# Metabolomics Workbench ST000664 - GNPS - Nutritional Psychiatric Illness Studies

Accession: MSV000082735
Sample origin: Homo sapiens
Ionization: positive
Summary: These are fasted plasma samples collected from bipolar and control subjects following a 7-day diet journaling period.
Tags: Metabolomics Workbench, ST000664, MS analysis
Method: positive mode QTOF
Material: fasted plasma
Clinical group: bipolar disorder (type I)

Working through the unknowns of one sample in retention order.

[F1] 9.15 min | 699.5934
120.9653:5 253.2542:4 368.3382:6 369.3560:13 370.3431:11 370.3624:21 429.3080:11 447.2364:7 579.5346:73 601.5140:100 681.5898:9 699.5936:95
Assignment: Reads as inorganic or metal-containing ion. Confidence 0.80.

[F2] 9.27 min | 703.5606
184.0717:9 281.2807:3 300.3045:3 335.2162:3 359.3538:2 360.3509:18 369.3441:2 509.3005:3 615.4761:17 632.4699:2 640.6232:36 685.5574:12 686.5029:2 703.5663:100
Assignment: Ion formula probably C45H76NaO4+. Another ion of the same compound would help confirm this.

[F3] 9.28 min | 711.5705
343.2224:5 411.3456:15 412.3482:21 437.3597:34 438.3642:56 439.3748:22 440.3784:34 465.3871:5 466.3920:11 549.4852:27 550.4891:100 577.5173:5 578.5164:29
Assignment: Ion formula probably C47H76NaO3+. Another ion of the same compound would help confirm this. Much of the strong signal is not assigned to this ion.

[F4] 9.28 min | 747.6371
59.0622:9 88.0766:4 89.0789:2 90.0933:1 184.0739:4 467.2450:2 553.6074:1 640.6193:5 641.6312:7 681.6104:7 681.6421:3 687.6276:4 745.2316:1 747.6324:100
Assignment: Ion formula probably C42H88N2O6P+. A better scan would help confirm this.

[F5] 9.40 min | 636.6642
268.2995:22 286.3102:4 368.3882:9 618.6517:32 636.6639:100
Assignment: [M+H]+ of C42H85NO2; a weak lead is N-[(2S,3R)-3-hydroxyoctadecan-2-yl]tetracosanamide, CCCCCCCCCCCCCCCCCCCCCCCC(=O)NC(C)C(O)CCCCCCCCCCCCCCC or something close to it. Confidence 0.53.
Structure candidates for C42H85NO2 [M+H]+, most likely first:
  0.53 N-[(2S,3R)-3-hydroxyoctadecan-2-yl]tetracosanamide, CCCCCCCCCCCCCCCCCCCCCCCC(=O)NC(C)C(O)CCCCCCCCCCCCCCC
  0.05 N-(1-hydroxyoctadecan-2-yl)tetracosanamide, CCCCCCCCCCCCCCCCCCCCCCCC(=O)NC(CO)CCCCCCCCCCCCCCCC
  0.42 something else
Assigned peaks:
  268.2995 C18H38N+
  286.3102 C18H40NO+
  368.3882 C24H50NO+
  618.6517 C42H84NO+ loss of H2O
  636.6639 C42H86NO2+ (precursor)

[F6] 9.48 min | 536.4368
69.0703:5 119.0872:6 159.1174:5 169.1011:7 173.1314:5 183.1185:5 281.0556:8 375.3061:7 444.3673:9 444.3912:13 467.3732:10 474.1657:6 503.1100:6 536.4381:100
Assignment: Small ions: 169.1011 C13H13+, 159.1174 C12H15+, 69.0703 C5H9+. No formula scored well. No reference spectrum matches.

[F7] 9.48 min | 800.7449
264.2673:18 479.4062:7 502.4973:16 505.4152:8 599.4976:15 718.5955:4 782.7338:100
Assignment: Ion C52H98NO4+, likely [M+H]+ of C52H97NO4; structure open. Confidence 0.88.
Structure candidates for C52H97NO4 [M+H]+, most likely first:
  0.18 CCCCCC=CCC=CCCCCCCCC(=O)OCC(NC(=O)CCCCCCCCCCCCCCC)C(O)C=CCCCCCCCCCCCCC (in silico)
  0.82 something else
Assigned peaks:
  264.2673 C18H34N+
  479.4062 C30H55O4+
  502.4973 C34H64NO+
  782.7338 C52H96NO3+ loss of H2O

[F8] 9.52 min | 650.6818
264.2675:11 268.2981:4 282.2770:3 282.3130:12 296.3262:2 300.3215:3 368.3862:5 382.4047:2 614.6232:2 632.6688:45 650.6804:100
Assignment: Ion C43H88NO2+, likely [M+H]+ of C43H87NO2; structure open. A better scan would help confirm this. Confidence 0.86.
Structure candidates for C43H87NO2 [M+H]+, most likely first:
  0.07 CCCCCCCCCCCCCCCCCCCCCCCC(=O)NC(CC)C(O)CCCCCCCCCCCCCCC (in silico)
  0.06 CCCCCCCCCCCCCCCCCCCCCCCC(=O)NC(C)C(O)CCCCCCCCCCCCCCCC (in silico)
  0.87 something else
Assigned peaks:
  264.2675 C18H34N+
  268.2981 C18H38N+
  368.3862 C24H50NO+
  382.4047 C25H52NO+
  632.6688 C43H86NO+ loss of H2O
  650.6804 C43H88NO2+ (precursor)

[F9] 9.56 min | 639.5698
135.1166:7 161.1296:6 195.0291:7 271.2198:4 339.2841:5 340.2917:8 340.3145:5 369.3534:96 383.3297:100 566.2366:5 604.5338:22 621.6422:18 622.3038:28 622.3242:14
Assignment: Ion C43H75O3+, likely [M+H]+ of C43H74O3; structure open. Likely class: Steroids and steroid derivatives. Confidence 0.71.
Structure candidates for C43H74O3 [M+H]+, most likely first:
  0.11 CCCCCCCCCCCCCCCC(=O)OC1CCC2(C)C(=CC(=O)C3C2CCC2(C)C(C(C)CCCC(C)C)CCC32)C1 (in silico)
  0.06 CCCCCCCCCCCCCCCC(=O)OC1CCC2(C)C(CCC3=C4C(=O)CC(C(C)CCCC(C)C)C4(C)CCC32)C1
  0.04 CCCCCCCCCCCCCCCC(=O)OC1CCC2(C)C(=CCC3C2CCC2(C)C(C(C)C(=O)CCC(C)C)CCC32)C1
  0.79 something else
Assigned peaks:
  135.1166 C10H15+
  369.3534 C27H45+
  383.3297 C27H43O+

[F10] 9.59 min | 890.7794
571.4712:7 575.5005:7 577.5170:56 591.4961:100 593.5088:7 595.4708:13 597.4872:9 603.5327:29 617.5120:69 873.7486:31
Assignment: Ion formula probably C55H104NO7+.
Assigned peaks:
  575.5005 C37H67O4+
  577.5170 C37H69O4+
  591.4961 C37H67O5+
  603.5327 C39H71O4+
  617.5120 C39H69O5+
  873.7486 C55H101O7+ loss of NH3

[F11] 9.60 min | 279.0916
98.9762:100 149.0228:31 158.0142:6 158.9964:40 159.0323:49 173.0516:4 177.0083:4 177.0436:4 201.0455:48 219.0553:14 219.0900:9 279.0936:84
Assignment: Reads as metal adduct ion. Confidence 0.56.

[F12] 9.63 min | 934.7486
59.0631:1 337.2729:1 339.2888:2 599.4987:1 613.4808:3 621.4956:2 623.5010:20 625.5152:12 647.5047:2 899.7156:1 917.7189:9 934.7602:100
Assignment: Ion C59H100NO7+, likely [M+NH4]+ of C59H96O7; structure open. Confidence 0.89.
Assigned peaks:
  337.2729 C21H37O3+
  339.2888 C21H39O3+
  613.4808 C39H65O5+
  623.5010 C41H67O4+
  625.5152 C41H69O4+
  647.5047 C43H67O4+
  899.7156 C59H95O6+ loss of H2O + NH3
  917.7189 C59H97O7+ loss of NH3
  934.7602 C59H100NO7+ (precursor)

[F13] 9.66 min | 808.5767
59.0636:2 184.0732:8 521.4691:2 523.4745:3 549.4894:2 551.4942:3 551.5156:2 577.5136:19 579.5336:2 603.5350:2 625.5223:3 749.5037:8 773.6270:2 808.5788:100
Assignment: Neutral losses: C3H9N to 749.5037. No formula scored well. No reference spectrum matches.

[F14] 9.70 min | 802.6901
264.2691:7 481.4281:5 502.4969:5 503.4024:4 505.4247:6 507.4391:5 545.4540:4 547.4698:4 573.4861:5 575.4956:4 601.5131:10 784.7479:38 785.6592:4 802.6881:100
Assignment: Ion formula probably C50H92NO6+.

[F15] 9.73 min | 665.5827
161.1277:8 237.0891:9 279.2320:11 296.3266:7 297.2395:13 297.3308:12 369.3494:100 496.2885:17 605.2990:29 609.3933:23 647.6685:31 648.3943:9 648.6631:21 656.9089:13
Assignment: Likely the lipid CE 18:2;O (C45H76O3, [M+H]+).

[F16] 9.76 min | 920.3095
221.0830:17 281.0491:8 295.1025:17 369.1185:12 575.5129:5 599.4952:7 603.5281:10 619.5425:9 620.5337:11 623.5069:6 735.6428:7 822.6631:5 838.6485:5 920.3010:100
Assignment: Reads as siloxane background ion. A better scan would help confirm this. Confidence 0.93.

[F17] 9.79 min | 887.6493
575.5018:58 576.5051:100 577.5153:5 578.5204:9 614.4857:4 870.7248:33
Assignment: Ion formula probably C55H92KO6+. Another ion of the same compound would help confirm this. Confidence 0.51.
Assigned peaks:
  575.5018 C37H67O4+
  576.5051 C39H69K+•
  577.5153 C37H69O4+

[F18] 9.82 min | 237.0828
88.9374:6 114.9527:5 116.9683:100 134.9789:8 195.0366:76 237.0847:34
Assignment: Reads as calcium adduct ion (CaC8H21O3S+). Confidence 0.93.

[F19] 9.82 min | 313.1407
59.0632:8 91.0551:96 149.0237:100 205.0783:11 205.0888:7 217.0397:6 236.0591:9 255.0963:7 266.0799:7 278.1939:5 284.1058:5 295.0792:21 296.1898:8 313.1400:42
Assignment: [M+H]+ of C19H20O4; probably Benzyl butyl phthalate, CCCCOC(=O)c1ccccc1C(=O)OCc1ccccc1 or a near isomer. A better scan would help confirm this. Confidence 0.74.
Structure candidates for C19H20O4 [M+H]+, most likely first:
  0.74 Benzyl butyl phthalate, CCCCOC(=O)c1ccccc1C(=O)OCc1ccccc1
  0.26 something else
Assigned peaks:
  91.0551 C7H7+
  149.0237 C8H5O3+
  313.1400 C19H21O4+ (precursor)

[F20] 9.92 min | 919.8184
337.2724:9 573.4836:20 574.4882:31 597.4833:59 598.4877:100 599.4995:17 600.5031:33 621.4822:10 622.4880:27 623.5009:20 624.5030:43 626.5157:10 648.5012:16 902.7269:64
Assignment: Ion formula probably C57H108NO7+. The selected precursor is its M+1 isotope peak.

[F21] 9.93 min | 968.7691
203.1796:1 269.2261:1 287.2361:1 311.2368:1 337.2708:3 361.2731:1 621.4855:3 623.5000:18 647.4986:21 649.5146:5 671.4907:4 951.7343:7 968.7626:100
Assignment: Ion formula C63H102NO6+; adduct and structure open.

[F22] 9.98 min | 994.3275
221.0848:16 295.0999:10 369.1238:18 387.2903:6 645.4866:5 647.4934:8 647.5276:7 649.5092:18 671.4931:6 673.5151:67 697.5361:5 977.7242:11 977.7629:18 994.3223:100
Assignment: Reads as siloxane background ion. A better scan would help confirm this. Confidence 0.93.

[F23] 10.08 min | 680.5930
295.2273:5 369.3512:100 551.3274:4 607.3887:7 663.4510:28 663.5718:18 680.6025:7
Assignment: [M+NH4]+ of C45H74O3; a weak lead is CCCc1oc(CCCCCCCCC(=O)OC2CCC3(C)C(=CCC4C3CCC3(C)C(C(C)CCCC(C)C)CCC43)C2)c(C)c1C or something close to it. Likely class: Steroids and steroid derivatives. Confidence 0.52.
Assigned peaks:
  295.2273 C18H31O3+
  369.3512 C27H45+
  663.5718 C45H75O3+ loss of NH3
  680.6025 C45H78NO3+ (precursor)

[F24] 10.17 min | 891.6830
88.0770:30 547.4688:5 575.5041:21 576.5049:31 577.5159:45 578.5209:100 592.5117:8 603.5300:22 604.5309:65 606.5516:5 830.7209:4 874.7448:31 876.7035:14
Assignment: Ion formula probably C55H96KO6+.
Assigned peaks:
  547.4688 C35H63O4+
  575.5041 C37H67O4+
  576.5049 C39H69K+•
  577.5159 C37H69O4+
  578.5209 C39H71K+•
  603.5300 C41H72K+
  604.5309 C41H73K+•

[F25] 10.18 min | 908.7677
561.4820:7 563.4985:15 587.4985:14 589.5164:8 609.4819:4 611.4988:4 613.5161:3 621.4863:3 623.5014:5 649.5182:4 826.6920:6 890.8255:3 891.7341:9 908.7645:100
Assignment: Ion formula C58H102NO6+; adduct and structure open.

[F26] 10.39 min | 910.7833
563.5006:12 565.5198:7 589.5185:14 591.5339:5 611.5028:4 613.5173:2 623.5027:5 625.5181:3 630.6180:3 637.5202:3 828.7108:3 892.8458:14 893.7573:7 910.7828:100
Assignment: Ion formula C58H104NO6+; adduct and structure open. Likely class: Glycerolipids. Confidence 0.99.
Assigned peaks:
  563.5006 C36H67O4+
  565.5198 C36H69O4+
  589.5185 C38H69O4+
  591.5339 C38H71O4+
  611.5028 C40H67O4+
  613.5173 C40H69O4+
  623.5027 C41H67O4+
  625.5181 C41H69O4+
  630.6180 C42H80NO2+
  637.5202 C42H69O4+
  828.7108 C52H94NO6+ loss of C6H10
  893.7573 C58H101O6+ loss of NH3
  910.7828 C58H104NO6+ (precursor)

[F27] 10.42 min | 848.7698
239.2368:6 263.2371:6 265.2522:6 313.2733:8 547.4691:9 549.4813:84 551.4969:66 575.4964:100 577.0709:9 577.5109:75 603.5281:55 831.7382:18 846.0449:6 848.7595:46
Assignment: Ion formula probably C53H102NO6+. Another ion of the same compound would help confirm this.

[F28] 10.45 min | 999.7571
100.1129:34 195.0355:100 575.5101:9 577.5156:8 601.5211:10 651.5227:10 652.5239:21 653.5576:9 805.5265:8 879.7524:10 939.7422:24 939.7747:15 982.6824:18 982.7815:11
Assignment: Neutral losses: C2H4O2 to 939.7422. Small ions: 100.1129 C6H14N+. No formula scored well. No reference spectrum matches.

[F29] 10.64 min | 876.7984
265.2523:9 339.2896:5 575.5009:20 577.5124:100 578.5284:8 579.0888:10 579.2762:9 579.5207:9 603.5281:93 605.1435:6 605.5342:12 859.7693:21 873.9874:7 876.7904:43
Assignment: Ion formula C55H106NO6+; adduct and structure open. A better scan would help confirm this.
